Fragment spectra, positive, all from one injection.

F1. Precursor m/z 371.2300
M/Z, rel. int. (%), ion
89.0598, 100, C4H9O2+
133.0860, 59, C6H13O3+
73.0287, 20, C3H5O2+
177.1124, 12, C8H17O4+ (C8H18O5 lost)
327.2010, 9, C14H31O8+ (C2H4O lost)
59.0609, 9, 
87.0443, 7, C4H7O2+
335.3470, 2, 
134.0896, 2, 
334.0182, 2, 
178.8060, 2, 
125.1029, 2, 
174.7828, 2, 
77.0403, 2, 
Assignment: Likely Octaethylene glycol, OCCOCCOCCOCCOCCOCCOCCOCCO or a close isomer (C16H34O9, [M+H]+). Retention 2.6 min.
Candidates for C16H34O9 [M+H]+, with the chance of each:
  Octaethylene glycol, OCCOCCOCCOCCOCCOCCOCCOCCO 0.46
  none of these 0.54

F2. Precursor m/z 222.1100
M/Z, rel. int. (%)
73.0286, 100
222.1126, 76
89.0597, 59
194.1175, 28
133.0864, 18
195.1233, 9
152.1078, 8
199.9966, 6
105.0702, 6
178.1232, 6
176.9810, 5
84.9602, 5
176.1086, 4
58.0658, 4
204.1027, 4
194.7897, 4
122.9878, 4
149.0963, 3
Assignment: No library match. No formula scored well. Low-mass fragments fit 152.1078 C9H14NO+, 133.0864 C6H13O3+, 89.0597 C4H9O2+, 73.0286 C3H5O2+. Retention 2.6 min.

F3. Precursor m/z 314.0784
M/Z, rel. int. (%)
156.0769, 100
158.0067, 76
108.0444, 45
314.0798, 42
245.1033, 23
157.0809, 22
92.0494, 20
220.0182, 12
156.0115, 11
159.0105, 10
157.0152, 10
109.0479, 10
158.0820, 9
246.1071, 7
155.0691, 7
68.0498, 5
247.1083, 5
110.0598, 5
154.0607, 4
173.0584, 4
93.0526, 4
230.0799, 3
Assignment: Ion formula probably C18H13NNaO3+. Another ion of the same compound would help confirm this. Retention 2.6 min.

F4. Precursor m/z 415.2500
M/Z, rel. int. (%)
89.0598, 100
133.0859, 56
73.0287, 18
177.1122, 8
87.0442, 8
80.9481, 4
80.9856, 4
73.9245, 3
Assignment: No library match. Ranked ion formulas (unconfirmed): C22H39O5S+, score 0.18; C25H35O5+, score 0.16. Low-mass fragments fit 89.0598 C4H9O2+, 87.0442 C4H7O2+, 73.0287 C3H5O2+. Retention 2.6 min.

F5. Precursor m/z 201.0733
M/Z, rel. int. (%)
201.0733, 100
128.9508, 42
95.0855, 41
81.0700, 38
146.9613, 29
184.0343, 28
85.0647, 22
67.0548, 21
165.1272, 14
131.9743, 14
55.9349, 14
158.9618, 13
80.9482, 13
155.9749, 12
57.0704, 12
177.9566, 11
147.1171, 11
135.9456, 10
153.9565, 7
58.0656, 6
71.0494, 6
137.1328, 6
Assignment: Likely inorganic or metal-containing ion. A better scan would help confirm this. Retention 2.7 min.

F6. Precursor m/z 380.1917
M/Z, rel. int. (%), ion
69.0339, 100, C4H5O+
155.0705, 33, C8H11O3+
87.0441, 25, C4H7O2+
173.0815, 19, C8H13O4+
191.0921, 14, C8H15O5+ (C8H15NO4 lost)
259.1177, 5, C12H19O6+ (C4H11NO3 lost)
80.9482, 5, 
105.0549, 4, C4H9O3+
128.9366, 3, 
72.0225, 3, 
136.9759, 3, 
Assignment: [M+NH4]+ of C16H26O9, probably CC(O)CC(=O)OC(C)CC(=O)OC(C)CC(=O)OC(C)CC(=O)O. Retention 2.7 min.
Candidates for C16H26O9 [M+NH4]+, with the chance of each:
  CC(O)CC(=O)OC(C)CC(=O)OC(C)CC(=O)OC(C)CC(=O)O 0.78
  none of these 0.22

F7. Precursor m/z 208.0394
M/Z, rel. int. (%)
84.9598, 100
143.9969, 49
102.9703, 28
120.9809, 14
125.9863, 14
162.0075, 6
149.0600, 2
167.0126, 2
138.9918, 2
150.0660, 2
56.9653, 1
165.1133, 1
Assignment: Probably not a sample metabolite as such: calcium adduct ion, CaC7H10N3O2+. Retention 2.7 min.

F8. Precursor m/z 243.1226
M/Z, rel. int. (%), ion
161.1324, 100, 
197.1171, 76, C11H17O3+ (CH2O2 lost)
95.0855, 68, C7H11+ (C5H8O5 lost)
179.1433, 54, 
243.1208, 49, C12H19O5+ precursor
189.1275, 48, 
135.1167, 47, C10H15+ (C2H4O5 lost)
207.1382, 47, 
141.0547, 46, C7H9O3+ (C5H10O2 lost)
179.1067, 41, C11H15O2+ (CH2O2 + H2O lost)
133.1012, 38, C10H13+ (C2H6O5 lost)
197.0126, 36, 
121.1011, 24, C9H13+ (C3H6O5 lost)
57.0704, 23, C4H9+ (C8H10O5 lost)
162.1359, 22, 
171.1167, 22, 
113.0596, 20, C6H9O2+ (C6H10O3 lost)
123.0806, 18, C8H11O+ (C4H8O4 lost)
180.1467, 16, 
207.1018, 16, C12H15O3+ (2 H2O lost)
169.1222, 16, C10H17O2+ (C2H2O3 lost)
119.0859, 16, C9H11+ (C3H8O5 lost)
Assignment: Ion formula probably C12H19O5+. Retention 2.7 min.

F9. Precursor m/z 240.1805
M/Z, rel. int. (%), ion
89.0598, 100, C4H9O2+ (C6H17NO3 lost)
195.1228, 40, C8H19O5+ (C2H7N lost)
133.0860, 40, 
73.0287, 39, C3H5O2+ (C7H21NO3 lost)
149.0958, 11, 
177.0908, 9, 
90.0631, 7, 
57.0703, 7, C4H9+ (C6H17NO5 lost)
121.1010, 6, C9H13+ (CH13NO5 lost)
107.0704, 6, C4H11O3+ (C6H15NO2 lost)
177.1128, 5, C8H17O4+ (C2H9NO lost)
134.0896, 3, 
135.1169, 3, 
223.1172, 3, 
81.0701, 2, 
151.0969, 2, 
87.0443, 2, 
225.0765, 2, 
226.0800, 2, 
222.1472, 2, 
135.0798, 2, 
223.0968, 2, 
Assignment: Tentatively 3,6,9,12-Tetraoxatetradecan-1-ol, CCOCCOCCOCCOCCO (C10H22O5, [M+NH4]+). Retention 2.7 min.
Candidates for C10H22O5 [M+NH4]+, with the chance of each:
  3,6,9,12-Tetraoxatetradecan-1-ol, CCOCCOCCOCCOCCO 0.53
  none of these 0.47

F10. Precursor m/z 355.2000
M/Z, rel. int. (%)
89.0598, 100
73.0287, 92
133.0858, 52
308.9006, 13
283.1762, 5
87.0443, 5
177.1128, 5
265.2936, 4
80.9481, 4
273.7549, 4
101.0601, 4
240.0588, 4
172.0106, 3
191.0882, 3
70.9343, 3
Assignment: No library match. No formula scored well. Low-mass fragments fit 89.0598 C4H9O2+, 73.0287 C3H5O2+. Retention 2.7 min.

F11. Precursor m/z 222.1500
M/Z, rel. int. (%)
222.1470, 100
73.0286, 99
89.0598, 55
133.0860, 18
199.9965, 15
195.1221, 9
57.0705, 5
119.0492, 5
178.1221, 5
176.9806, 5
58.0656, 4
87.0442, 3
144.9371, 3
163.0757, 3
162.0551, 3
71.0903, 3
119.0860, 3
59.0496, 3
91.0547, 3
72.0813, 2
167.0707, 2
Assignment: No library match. No formula scored well. Low-mass fragments fit 89.0598 C4H9O2+, 73.0286 C3H5O2+, 57.0705 C4H9+. Retention 2.7 min.

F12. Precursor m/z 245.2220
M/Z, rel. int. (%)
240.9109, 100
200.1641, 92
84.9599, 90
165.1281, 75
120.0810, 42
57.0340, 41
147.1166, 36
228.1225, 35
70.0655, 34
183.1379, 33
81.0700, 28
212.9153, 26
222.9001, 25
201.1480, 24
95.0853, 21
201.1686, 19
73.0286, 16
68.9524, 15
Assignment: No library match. No formula scored well. Losses from the precursor: C2H7N to 200.1641. Low-mass fragments fit 95.0853 C7H11+, 73.0286 C3H5O2+, 70.0655 C4H8N+, 57.0340 C3H5O+. Retention 2.7 min.

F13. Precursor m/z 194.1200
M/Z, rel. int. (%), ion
194.1176, 100, C11H16NO2+ precursor
135.0441, 52, C8H7O2+ (C3H9N lost)
89.0598, 23, 
58.0656, 19, C3H8N+ (C8H8O2 lost)
160.0569, 11, 
57.0704, 7, C4H9+ (C7H7NO2 lost)
151.0518, 7, 
153.0913, 5, C9H13O2+ (C2H3N lost)
133.0861, 4, 
56.9652, 4, 
107.0492, 3, C7H7O+ (C4H9NO lost)
107.0702, 2, 
87.0441, 2, 
176.1068, 2, 
136.0475, 2, 
57.0339, 1, 
170.9729, 1, 
59.0734, 1, 
59.0498, 1, 
73.0286, 1, 
107.0856, 1, 
142.0461, 1, 
Assignment: Likely formula C11H15NO2 ([M+H]+, ion C11H16NO2+). Retention 2.7 min.
Candidates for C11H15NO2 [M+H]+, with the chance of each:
  Butyl 4-aminobenzoate, CCCCOC(=O)c1ccc(N)cc1 0.20
  pentyl pyridine-4-carboxylate, CCCCCOC(=O)c1ccncc1 0.04
  none of these 0.76

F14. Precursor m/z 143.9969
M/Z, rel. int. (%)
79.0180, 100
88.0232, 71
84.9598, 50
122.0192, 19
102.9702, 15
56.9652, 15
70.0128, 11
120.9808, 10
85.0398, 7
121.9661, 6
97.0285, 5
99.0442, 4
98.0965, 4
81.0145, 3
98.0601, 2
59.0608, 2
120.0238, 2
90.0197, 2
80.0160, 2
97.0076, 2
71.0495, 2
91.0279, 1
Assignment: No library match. No formula scored well. Low-mass fragments fit 79.0180 C5H3O+. Retention 2.7 min.

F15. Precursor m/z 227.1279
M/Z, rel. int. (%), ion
57.0340, 100, C3H5O+ (C9H14O3 lost)
153.0912, 26, C9H13O2+ (C3H6O2 lost)
84.9598, 17, 
162.0071, 16, 
166.1223, 11, 
90.9766, 8, 
153.0547, 8, C8H9O3+ (C4H10O lost)
163.9407, 8, 
163.0025, 5, 
181.9509, 5, 
177.0183, 5, 
57.0704, 4, C4H9+ (C8H10O4 lost)
143.9971, 4, 
209.1165, 4, 
227.1252, 3, C12H19O4+ precursor
163.9649, 3, 
121.1014, 3, 
107.0849, 3, 
110.0601, 3, 
102.9705, 3, 
187.0032, 3, 
146.9610, 2, 
Assignment: Likely formula C12H18O4 ([M+H]+, ion C12H19O4+). Retention 2.7 min.

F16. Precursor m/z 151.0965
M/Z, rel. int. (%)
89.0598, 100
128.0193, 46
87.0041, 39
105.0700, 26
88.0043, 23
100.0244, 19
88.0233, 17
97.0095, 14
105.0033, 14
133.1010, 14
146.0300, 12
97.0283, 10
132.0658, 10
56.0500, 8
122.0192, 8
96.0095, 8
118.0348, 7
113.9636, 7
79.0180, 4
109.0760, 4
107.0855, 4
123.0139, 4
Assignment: Tentatively Triethylene glycol, OCCOCCOCCO (C6H14O4, [M+H]+). Much of the strong signal is not assigned to this ion. Retention 2.8 min.

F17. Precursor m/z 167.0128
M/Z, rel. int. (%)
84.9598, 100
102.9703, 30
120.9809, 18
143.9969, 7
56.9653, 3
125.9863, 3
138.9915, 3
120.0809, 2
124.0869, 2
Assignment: Likely inorganic or metal-containing ion. Retention 2.8 min.

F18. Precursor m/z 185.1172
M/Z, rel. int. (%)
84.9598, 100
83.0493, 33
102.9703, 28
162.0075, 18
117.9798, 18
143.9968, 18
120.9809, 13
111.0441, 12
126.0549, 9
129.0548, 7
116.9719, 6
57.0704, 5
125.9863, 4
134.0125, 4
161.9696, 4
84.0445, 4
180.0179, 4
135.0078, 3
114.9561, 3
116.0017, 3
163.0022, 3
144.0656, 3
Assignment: Likely formula C10H16O3 ([M+H]+, ion C10H17O3+). Much of the strong signal is not assigned to this ion. Retention 2.8 min.

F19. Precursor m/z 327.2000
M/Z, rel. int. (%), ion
89.0598, 100, C4H9O2+ (piece *CCOCCO)
133.0860, 55, C6H13O3+ (piece *CCOCCOCCO)
73.0287, 20, C3H5O2+
283.1742, 14, C12H27O7+ (C2H4O lost)
177.1131, 9, C8H17O4+ (piece *CCOCCOCCOCCO)
87.0445, 8, C4H7O2+
223.0956, 7, 
80.9479, 5, 
241.1051, 3, 
195.1232, 3, 
327.2038, 3, C14H31O8+ precursor
309.1684, 3, 
73.0655, 2, 
311.1706, 2, 
107.0703, 2, 
222.9001, 2, 
240.9107, 2, 
67.0991, 1, 
129.0371, 1, 
Assignment: [M+H]+ of C14H30O8, probably heptaethylene glycol, OCCOCCOCCOCCOCCOCCOCCO. Class: Organooxygen compounds. Retention 2.8 min.
Candidates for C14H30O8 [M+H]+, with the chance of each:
  heptaethylene glycol, OCCOCCOCCOCCOCCOCCOCCO 0.73
  none of these 0.27

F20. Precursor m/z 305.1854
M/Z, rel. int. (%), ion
246.1488, 100, C15H20NO2+ (piece *CN1CCC(C(=O)OCC)(c2ccccc2)CC1)
115.0755, 36, C6H11O2+ (C11H14N2O lost)
305.1863, 27, C17H25N2O3+ precursor
69.0703, 27, C5H9+
87.0441, 22, C4H7O2+
97.0649, 18, C6H9O+
69.0339, 16, C4H5O+
287.1752, 13, C17H23N2O2+ (H2O lost)
247.1520, 6, 
246.1728, 5, 
228.1389, 5, C15H18NO+ (C2H7NO2 lost)
105.0550, 5, C4H9O3+
258.8790, 4, 
84.9600, 3, 
240.9103, 3, 
148.1140, 3, 
230.8515, 3, 
234.7867, 3, 
81.0446, 2, 
136.9787, 2, 
55.0183, 2, 
57.0706, 2, 
Assignment: [M+H]+ of C17H24N2O3, probably Carperidine, CCOC(=O)C1(c2ccccc2)CCN(CCC(N)=O)CC1. Retention 2.8 min.
Candidates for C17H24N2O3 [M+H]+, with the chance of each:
  Carperidine, CCOC(=O)C1(c2ccccc2)CCN(CCC(N)=O)CC1 0.73
  none of these 0.27

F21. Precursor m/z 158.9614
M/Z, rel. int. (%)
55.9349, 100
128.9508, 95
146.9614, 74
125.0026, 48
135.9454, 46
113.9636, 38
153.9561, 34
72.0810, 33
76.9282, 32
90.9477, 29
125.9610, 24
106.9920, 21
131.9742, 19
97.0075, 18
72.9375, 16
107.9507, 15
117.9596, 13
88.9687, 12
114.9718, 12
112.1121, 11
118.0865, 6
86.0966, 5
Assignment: Likely inorganic or metal-containing ion. Retention 2.8 min.

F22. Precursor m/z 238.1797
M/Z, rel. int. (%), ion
238.1800, 100, C14H24NO2+ precursor
126.0914, 15, C7H12NO+ (C7H12O lost)
57.0704, 13, C4H9+ (C10H15NO2 lost)
89.0597, 8, 
152.1070, 6, C9H14NO+ (C5H10O lost)
133.0861, 3, 
154.1229, 2, C9H16NO+ (C5H8O lost)
225.0762, 2, 
73.0286, 1, C3H5O2+ (C11H19N lost)
87.0441, 1, C4H7O2+ (C10H17N lost)
113.0960, 1, C7H13O+ (C7H11NO lost)
153.1144, 1, 
Assignment: Likely formula C14H23NO2 ([M+H]+, ion C14H24NO2+). Retention 2.8 min.

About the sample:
Source given for the study: environmental samples
MS platform: Q Exactive
Preparation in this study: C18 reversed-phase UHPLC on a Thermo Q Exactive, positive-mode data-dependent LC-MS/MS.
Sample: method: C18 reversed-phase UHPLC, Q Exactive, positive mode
Dataset: EMP 500 Metabolomics
Keywords: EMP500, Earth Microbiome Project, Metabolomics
